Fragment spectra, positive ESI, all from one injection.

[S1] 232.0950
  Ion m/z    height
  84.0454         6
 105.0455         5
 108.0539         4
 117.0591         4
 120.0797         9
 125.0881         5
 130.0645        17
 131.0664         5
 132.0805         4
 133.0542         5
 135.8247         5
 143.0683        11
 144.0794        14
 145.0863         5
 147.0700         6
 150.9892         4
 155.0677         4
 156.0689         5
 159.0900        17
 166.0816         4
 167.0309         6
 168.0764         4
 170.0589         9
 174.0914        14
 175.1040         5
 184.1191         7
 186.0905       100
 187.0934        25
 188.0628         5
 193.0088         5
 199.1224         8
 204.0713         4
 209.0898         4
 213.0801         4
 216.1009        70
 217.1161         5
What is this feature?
Ion C13H14NO3+, likely [M+H]+ of C13H13NO3; structure open. A better scan would help confirm this. Confidence 0.72. Retention 2.9 min.
Fragment ions: 186.0905 = C12H12NO+ (loss of CH2O2); 174.0914 = C11H12NO+ (loss of C2H2O2); 170.0589 = C11H8NO+ (loss of C2H6O2); 144.0794 = C10H10N+ (loss of C3H4O3); 143.0683 = C7H11O3+ (loss of C6H3N); 132.0805 = C9H10N+ (loss of C4H4O3); 130.0645 = C9H8N+ (loss of C4H6O3); 120.0797 = C8H10N+ (loss of C5H4O3)
Structure candidates for C13H13NO3 [M+H]+, most likely first: 5-(2,5-dimethylpyrrol-1-yl)-2-hydroxybenzoic acid, Cc1ccc(C)n1-c1ccc(O)c(C(=O)O)c1 (0.16); Pestallic acid G, CC(=CCC(=O)O)c1cc2cc(N)ccc2o1 (0.07); something else (0.77)

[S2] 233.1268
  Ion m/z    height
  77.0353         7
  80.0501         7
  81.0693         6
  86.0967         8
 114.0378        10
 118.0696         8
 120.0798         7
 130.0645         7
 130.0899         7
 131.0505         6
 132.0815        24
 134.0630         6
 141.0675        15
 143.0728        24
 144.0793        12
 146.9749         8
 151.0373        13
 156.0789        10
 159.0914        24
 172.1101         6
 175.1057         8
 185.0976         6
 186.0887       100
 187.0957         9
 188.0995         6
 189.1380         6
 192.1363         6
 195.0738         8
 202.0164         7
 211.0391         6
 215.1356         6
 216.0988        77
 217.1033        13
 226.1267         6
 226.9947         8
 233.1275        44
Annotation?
Ion C13H17N2O2+, likely [M+H]+ of C13H16N2O2; structure open. Confidence 0.83. Retention 2.9 min.
Fragment ions: 233.1275 = C13H17N2O2+ precursor; 216.0988 = C13H14NO2+ (loss of NH3); 189.1380 = C12H17N2+ (loss of CO2); 186.0887 = C12H12NO+ (loss of CH5NO); 172.1101 = C12H14N+ (loss of CH3NO2); 159.0914 = C10H11N2+ (loss of C3H6O2); 156.0789 = C11H10N+ (loss of C2H7NO2); 144.0793 = C10H10N+ (loss of C3H7NO2); 143.0728 = C10H9N+•; 130.0645 = C9H8N+ (loss of C4H9NO2); 120.0798 = C8H10N+ (loss of C5H7NO2); 86.0967 = C5H12N+ (loss of C8H5NO2); 81.0693 = C6H9+ (loss of C7H8N2O2); 80.0501 = C5H6N+ (loss of C8H11NO2)
Structure candidates for C13H16N2O2 [M+H]+, most likely first: Tryptophan ethyl ester, CCOC(=O)C(N)Cc1c[nH]c2ccccc12 (0.22); something else (0.78)

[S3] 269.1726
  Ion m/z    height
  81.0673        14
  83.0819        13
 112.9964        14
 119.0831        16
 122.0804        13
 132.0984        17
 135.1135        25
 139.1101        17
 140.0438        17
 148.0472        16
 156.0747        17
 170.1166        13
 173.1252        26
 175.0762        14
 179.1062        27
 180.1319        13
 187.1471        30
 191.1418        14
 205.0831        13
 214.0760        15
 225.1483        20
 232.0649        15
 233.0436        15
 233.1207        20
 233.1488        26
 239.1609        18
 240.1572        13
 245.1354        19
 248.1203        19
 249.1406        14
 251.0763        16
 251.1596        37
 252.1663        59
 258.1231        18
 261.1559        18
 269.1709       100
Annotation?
The ion is C15H25O4+. A better scan would help confirm this. Much of the strong signal is not assigned to this ion. Retention 3.0 min.

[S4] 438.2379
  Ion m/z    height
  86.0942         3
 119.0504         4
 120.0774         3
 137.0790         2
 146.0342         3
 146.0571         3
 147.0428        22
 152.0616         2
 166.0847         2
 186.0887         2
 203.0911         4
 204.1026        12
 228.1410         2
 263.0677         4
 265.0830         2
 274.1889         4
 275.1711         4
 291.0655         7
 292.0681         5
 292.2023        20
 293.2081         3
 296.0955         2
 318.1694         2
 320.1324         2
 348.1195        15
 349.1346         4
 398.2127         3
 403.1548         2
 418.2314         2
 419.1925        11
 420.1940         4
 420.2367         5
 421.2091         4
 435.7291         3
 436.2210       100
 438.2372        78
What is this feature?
Tentative composition C25H32N3O4+. A better scan would help confirm this. Retention 3.0 min.

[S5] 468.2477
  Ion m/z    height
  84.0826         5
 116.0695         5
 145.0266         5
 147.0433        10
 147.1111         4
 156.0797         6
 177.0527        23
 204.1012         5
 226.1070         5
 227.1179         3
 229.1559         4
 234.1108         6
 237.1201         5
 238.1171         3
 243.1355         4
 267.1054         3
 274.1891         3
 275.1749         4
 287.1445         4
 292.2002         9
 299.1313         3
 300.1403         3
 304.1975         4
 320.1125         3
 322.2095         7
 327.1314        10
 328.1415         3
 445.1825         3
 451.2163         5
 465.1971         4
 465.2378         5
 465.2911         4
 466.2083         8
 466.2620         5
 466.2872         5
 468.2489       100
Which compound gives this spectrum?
[M+H]+ of C26H33N3O5; a weak lead is COc1cc(C=CC(=O)NCCCNCCCCNC(=O)C=Cc2ccc(O)cc2)ccc1O or something close to it. Confidence 0.51. Retention 3.0 min.
Fragment ions: 468.2489 = C26H34N3O5+ precursor; 451.2163 = C26H31N2O5+ (loss of NH3); 327.1314 = C18H19N2O4+ (loss of C8H15NO); 322.2095 = C17H28N3O3+ (loss of C9H6O2); 320.1125 = C19H16N2O3+•; 292.2002 = C16H26N3O2+ (loss of C10H8O3); 287.1445 = C12H21N3O5+•; 275.1749 = C16H23N2O2+ (loss of C10H11NO3); 274.1891 = C16H24N3O+ (loss of C10H10O4); 243.1355 = C16H19O2+; 238.1171 = C11H16N3O3+; 237.1201 = C12H17N2O3+; 234.1108 = C13H16NO3+; 227.1179 = C14H15N2O+; 226.1070 = C11H16NO4+; 204.1012 = C12H14NO2+; 177.0527 = C10H9O3+; 156.0797 = C11H10N+; 147.1111 = C6H15N2O2+; 147.0433 = C9H7O2+; 145.0266 = C9H5O2+; 116.0695 = C5H10NO2+
Structure candidates for C26H33N3O5 [M+H]+, most likely first: COc1cc(C=CC(=O)NCCCNCCCCNC(=O)C=Cc2ccc(O)cc2)ccc1O (0.08); COc1cc(C=CC(=O)NCCCCNCCCNC(=O)C=Cc2ccc(O)cc2)ccc1O (0.06); COc1cc(C=CC(=O)N(CCCN)CCCCNC(=O)C=Cc2ccc(O)cc2)ccc1O (0.06); COc1cc(C=CC(=O)NCCCCN(CCCN)C(=O)C=Cc2ccc(O)cc2)ccc1O (0.05); something else (0.75)

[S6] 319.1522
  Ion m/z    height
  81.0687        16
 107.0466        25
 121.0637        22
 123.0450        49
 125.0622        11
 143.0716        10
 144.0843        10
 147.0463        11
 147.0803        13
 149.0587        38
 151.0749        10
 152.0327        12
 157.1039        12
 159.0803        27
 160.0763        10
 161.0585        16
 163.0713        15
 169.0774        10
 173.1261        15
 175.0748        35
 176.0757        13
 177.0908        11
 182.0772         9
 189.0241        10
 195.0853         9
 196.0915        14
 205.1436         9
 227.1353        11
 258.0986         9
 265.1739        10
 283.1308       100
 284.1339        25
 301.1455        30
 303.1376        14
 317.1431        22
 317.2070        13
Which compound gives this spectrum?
Ion C18H23O5+, likely [M+H]+ of C18H22O5; structure open. Retention 3.0 min.

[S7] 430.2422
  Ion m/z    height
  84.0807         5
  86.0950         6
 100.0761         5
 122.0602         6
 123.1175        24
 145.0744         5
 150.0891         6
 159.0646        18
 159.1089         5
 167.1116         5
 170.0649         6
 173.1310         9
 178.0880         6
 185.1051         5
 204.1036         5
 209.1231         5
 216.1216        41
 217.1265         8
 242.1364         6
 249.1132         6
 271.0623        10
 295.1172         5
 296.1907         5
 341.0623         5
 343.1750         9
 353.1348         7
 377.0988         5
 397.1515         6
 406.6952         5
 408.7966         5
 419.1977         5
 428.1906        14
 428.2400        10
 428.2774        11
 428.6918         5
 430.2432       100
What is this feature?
The ion is C21H36NO8+. A better scan would help confirm this. Retention 3.1 min.

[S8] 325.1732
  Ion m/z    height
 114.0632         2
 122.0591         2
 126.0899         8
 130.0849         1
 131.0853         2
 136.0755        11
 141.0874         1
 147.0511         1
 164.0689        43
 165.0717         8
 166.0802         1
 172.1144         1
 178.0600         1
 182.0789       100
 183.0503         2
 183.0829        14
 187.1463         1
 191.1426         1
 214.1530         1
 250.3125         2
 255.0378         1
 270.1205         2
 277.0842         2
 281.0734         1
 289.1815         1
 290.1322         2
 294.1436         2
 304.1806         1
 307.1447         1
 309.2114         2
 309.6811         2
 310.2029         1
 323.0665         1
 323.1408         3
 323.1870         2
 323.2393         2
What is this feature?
Tentative composition C16H25N2O5+. Another ion of the same compound would help confirm this. Confidence 0.67. Retention 3.1 min.
Fragment ions: 182.0789 = C9H12NO3+ (loss of C7H13NO2); 164.0689 = C9H10NO2+ (loss of C7H15NO3); 136.0755 = C8H10NO+ (loss of C8H15NO4); 126.0899 = C7H12NO+ (loss of C9H13NO4)

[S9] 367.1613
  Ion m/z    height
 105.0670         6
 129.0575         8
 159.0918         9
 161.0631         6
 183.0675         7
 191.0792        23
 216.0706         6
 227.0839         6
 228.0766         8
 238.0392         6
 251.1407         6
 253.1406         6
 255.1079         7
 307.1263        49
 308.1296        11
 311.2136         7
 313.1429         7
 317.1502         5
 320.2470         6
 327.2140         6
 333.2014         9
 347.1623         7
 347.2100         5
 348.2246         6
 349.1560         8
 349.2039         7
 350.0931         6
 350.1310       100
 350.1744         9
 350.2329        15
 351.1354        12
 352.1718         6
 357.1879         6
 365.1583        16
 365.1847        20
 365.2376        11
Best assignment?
The ion is C19H24N2NaO4+. Another ion of the same compound would help confirm this. Retention 3.1 min.

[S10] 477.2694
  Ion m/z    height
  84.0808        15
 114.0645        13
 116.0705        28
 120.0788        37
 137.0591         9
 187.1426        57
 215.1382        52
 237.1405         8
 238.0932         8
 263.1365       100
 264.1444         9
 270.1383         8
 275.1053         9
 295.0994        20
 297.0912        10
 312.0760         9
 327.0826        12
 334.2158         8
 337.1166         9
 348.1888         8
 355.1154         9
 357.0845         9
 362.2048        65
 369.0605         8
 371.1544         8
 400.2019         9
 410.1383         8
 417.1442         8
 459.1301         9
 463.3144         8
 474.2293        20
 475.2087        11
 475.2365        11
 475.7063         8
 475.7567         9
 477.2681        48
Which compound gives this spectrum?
Tentative composition C24H37N4O6+. Confidence 0.82. Retention 3.1 min.
Fragment ions: 477.2681 = C24H37N4O6+ precursor; 362.2048 = C19H28N3O4+ (loss of C5H9NO2); 348.1888 = C18H26N3O4+ (loss of C6H11NO2); 334.2158 = C23H28NO+ (loss of CH9N3O5); 297.0912 = C12H15N3O6+•; 263.1365 = C14H19N2O3+; 215.1382 = C10H19N2O3+; 187.1426 = C9H19N2O2+; 137.0591 = C8H9O2+; 120.0788 = C8H10N+; 116.0705 = C5H10NO2+; 114.0645 = C4H8N3O+; 84.0808 = C5H10N+
Structure candidates for C24H36N4O6 [M+H]+, most likely first: CCC(C)C(NC(=O)C(N)C(C)O)C(=O)NC(Cc1ccccc1)C(=O)N1CCCC1C(=O)O (in silico) (0.05); CNCCCCC(NC(=O)C(C)O)C(=O)NC(Cc1ccccc1)C(=O)N1CCCC1C(=O)O (in silico) (0.04); CC(C)CC(NC(=O)C(N)C(C)O)C(=O)NC(Cc1ccccc1)C(=O)N1CCCC1C(=O)O (in silico) (0.03); something else (0.88)

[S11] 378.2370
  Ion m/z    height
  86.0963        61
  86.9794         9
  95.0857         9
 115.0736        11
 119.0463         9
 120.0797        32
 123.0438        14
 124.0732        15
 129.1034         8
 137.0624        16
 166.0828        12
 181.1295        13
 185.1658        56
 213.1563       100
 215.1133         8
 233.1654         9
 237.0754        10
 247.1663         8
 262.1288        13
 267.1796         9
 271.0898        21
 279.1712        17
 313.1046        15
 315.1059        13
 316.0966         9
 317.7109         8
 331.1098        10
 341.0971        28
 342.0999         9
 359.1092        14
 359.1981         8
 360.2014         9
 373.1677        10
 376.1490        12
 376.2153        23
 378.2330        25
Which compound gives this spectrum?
Ion C20H32N3O4+, likely [M+H]+ of C20H31N3O4; structure open. Retention 3.1 min.

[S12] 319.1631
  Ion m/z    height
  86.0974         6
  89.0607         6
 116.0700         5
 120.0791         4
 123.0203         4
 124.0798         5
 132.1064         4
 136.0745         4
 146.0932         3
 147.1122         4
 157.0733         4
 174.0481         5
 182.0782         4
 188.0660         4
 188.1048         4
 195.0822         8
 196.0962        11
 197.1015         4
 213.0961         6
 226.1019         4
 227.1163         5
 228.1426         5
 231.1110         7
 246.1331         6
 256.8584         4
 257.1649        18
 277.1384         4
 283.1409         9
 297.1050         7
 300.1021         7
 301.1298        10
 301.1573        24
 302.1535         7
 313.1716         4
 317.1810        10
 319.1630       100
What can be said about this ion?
Tentative composition C17H23N2O4+. A better scan would help confirm this. Retention 3.2 min.

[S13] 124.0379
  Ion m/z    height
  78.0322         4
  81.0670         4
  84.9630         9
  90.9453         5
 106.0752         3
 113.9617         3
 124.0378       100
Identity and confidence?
Tentative composition C6H6NO2+. A better scan would help confirm this. Retention 3.2 min.

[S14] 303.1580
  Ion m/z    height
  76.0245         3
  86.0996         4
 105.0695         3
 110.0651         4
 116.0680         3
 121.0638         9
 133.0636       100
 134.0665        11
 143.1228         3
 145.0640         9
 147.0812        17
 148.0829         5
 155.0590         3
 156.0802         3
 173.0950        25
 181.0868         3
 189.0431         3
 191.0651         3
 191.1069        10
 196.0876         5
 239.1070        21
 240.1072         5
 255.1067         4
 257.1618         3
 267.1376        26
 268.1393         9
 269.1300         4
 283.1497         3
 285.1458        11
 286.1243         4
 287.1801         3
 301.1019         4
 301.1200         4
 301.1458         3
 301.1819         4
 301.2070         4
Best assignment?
Tentatively Enterodiol, OCC(Cc1cccc(O)c1)C(CO)Cc1cccc(O)c1 (C18H22O4, [M+H]+). Likely class: Dibenzylbutane lignans. Confidence 0.51. Retention 3.2 min.
Fragment ions: 285.1458 = C18H21O3+ (loss of H2O); 267.1376 = C18H19O2+ (loss of 2 H2O); 173.0950 = C12H13O+ (loss of C6H10O3); 145.0640 = C10H9O+ (loss of C8H14O3); 133.0636 = C9H9O+ (loss of C9H14O3); 121.0638 = C8H9O+ (loss of C10H14O3)
Structure candidates for C18H22O4 [M+H]+, most likely first: Enterodiol, OCC(Cc1cccc(O)c1)C(CO)Cc1cccc(O)c1 (0.51); something else (0.49)

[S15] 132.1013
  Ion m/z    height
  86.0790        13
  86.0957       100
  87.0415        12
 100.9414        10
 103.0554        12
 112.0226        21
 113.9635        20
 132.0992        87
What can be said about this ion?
Ranked ion formulas (unconfirmed): C6H14NO2+ (31% of fragment height). Neutral losses: CH2O2 to 86.0957. By mass alone: 86.0957 C5H12N+. Retention 3.2 min.

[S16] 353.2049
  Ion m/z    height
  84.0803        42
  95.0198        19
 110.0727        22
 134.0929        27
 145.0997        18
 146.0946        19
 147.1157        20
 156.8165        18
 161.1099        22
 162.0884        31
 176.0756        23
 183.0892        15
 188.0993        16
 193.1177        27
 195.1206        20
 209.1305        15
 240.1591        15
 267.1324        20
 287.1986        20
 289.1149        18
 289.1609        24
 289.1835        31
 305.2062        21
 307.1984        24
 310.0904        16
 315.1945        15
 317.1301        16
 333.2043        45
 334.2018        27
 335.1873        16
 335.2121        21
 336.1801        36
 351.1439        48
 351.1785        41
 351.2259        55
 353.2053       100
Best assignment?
Neutral losses: CH2O2 to 307.1984. By mass alone: 147.1157 C11H15+, 145.0997 C11H13+, 84.0803 C5H10N+. Retention 3.2 min.

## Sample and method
Organism: Mus musculus
Instrument: maXis
Study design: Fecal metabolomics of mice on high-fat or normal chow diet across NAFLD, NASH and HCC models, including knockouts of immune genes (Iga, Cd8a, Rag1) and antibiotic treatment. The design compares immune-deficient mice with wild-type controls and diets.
Time: 6 months
Antibiotics: none
Treatment: normal chow diet
Material: feces
Extract: ethanol-water (9:1)
Strain: C57Bl/6
Genotype: wild type
Method: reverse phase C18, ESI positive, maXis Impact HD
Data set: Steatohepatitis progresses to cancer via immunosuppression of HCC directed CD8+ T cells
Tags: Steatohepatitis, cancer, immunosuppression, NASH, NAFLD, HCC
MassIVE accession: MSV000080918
